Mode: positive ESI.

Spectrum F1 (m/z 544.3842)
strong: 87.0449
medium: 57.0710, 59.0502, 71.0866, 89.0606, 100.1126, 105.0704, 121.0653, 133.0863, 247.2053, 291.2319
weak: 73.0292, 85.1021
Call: Tentatively CCCCCCCCCc1ccc(OCCOCCOCCOCCOCCOCCOC(C)=O)cc1 (C29H50O8, [M+NH4]+). Confidence 0.66. RT 16.7 min.
Structure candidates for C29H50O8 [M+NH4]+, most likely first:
  0.66 CCCCCCCCCc1ccc(OCCOCCOCCOCCOCCOCCOC(C)=O)cc1
  0.03 CCCCCCCCCc1ccc(OCCOCCOCCOCCOCCOCCOCC=O)cc1
  0.31 other
Assigned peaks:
  291.2319: C19H31O2+
  247.2053: C17H27O+
  121.0653: C8H9O+
  105.0704: C8H9+
  87.0449: C4H7O2+
  85.1021: C6H13+
  73.0292: C3H5O2+
  71.0866: C5H11+
  59.0502: C3H7O+
  57.0710: C4H9+

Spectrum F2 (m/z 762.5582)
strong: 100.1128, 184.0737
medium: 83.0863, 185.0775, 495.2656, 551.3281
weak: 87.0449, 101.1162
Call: Small ions: 100.1128 C6H14N+, 83.0863 C6H11+. RT 16.8 min.

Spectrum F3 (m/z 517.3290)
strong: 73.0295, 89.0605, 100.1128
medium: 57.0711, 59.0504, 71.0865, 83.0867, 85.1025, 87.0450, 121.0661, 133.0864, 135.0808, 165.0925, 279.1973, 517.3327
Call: Ion C29H50KO5+, likely [M+K]+ of C29H50O5; structure open. Another ion of the same compound would help confirm this. Confidence 0.88. RT 16.8 min.
Assigned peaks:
  517.3327: C29H50KO5+ precursor
  279.1973: C17H27O3+
  165.0925: C10H13O2+
  135.0808: C9H11O+
  121.0661: C8H9O+
  87.0450: C4H7O2+
  83.0867: C6H11+
  73.0295: C3H5O2+
  71.0865: C5H11+

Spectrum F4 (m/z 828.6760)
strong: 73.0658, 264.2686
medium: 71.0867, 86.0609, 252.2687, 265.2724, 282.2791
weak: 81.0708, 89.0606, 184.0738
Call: Small ions: 86.0609 C4H8NO+, 73.0658 C4H9O+. RT 16.5 min.

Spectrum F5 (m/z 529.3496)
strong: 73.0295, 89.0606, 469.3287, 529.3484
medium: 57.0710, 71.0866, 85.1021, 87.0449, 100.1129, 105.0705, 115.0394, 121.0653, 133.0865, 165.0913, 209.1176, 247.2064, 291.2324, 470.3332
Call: Neutral losses: C2H4O2 to 469.3287. Small ions: 133.0865 C6H13O3+, 121.0653 C8H9O+, 115.0394 C5H7O3+, 105.0705 C8H9+, 100.1129 C6H14N+, 89.0606 C4H9O2+, 87.0449 C4H7O2+, 85.1021 C6H13+. RT 16.9 min.

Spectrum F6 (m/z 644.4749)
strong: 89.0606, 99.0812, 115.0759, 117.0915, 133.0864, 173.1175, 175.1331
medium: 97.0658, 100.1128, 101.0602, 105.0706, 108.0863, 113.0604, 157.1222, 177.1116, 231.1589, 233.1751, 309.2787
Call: Small ions: 133.0864 C6H13O3+, 117.0915 C6H13O2+, 115.0759 C6H11O2+, 113.0604 C6H9O2+, 105.0706 C8H9+, 101.0602 C5H9O2+, 100.1128 C6H14N+, 99.0812 C6H11O+, 97.0658 C6H9O+, 89.0606 C4H9O2+. Candidate ion formulas, none certain: C35H66NO9+ (90% of fragment height). RT 17.0 min.

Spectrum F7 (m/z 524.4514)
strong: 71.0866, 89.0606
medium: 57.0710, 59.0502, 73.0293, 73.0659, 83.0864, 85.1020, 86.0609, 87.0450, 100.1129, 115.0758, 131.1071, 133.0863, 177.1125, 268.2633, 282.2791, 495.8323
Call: Ion C28H62NO7+, likely [M+NH4]+ of C28H58O7; structure open. Confidence 0.94. RT 16.3 min.
Structure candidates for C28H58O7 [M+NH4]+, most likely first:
  0.16 CCCCCCCCCCCCOCC(C)OCC(C)OCC(C)OCC(C)OCCOCCO
  0.84 other
Assigned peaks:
  282.2791: C18H36NO+
  268.2633: C17H34NO+
  131.1071: C7H15O2+
  115.0758: C6H11O2+
  87.0450: C4H7O2+
  85.1020: C6H13+
  83.0864: C6H11+
  73.0659: C4H9O+
  73.0293: C3H5O2+
  71.0866: C5H11+
  59.0502: C3H7O+
  57.0710: C4H9+

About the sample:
Species: Fusarium fujikuroi
Instrument: Q Exactive
Study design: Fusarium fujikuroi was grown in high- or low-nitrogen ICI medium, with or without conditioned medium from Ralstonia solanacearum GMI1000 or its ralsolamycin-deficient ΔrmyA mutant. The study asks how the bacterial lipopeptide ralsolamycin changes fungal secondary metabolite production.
Medium: low-nitrogen ICI medium (6 mM NH4NO3)
Treatment: unconditioned medium control
Material: culture extract
Dataset: Fusarium
Tags: Co-Culture 10% ICI 100% ICI
